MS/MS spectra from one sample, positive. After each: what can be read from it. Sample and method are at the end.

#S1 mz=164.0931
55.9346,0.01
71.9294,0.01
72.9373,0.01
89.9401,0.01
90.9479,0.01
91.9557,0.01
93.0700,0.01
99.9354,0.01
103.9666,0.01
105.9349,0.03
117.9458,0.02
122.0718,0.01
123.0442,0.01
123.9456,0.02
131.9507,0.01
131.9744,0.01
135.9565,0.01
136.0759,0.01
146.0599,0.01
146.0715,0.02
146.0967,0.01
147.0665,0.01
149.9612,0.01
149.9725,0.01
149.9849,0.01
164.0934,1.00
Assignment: Best ion formula, uncertain: C7H10N5+. The call may need more than this one scan. Observed at 3.4 min.

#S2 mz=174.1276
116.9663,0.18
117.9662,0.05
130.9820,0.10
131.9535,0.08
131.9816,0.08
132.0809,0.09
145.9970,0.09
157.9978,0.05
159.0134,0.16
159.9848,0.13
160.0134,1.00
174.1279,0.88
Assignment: Best ion formula, uncertain: C12H16N+. This ion alone may not settle the call. Much of the strong signal is not assigned to this ion. Observed at 3.4 min.

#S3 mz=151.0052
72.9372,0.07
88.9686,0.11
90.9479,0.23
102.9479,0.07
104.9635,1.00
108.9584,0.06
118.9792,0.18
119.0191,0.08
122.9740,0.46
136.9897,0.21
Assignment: Reads as inorganic or metal-containing ion. (p = 0.80). Observed at 3.4 min.

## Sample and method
Instrument: Q Exactive HF
Preparation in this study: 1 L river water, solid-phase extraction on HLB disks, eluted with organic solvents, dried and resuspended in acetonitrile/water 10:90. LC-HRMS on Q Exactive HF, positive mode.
Material: river surface water
Extract: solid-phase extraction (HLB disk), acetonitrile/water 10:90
Method: LC-HRMS Q Exactive HF, positive mode
Setting: river, Luxembourg monitoring
Project: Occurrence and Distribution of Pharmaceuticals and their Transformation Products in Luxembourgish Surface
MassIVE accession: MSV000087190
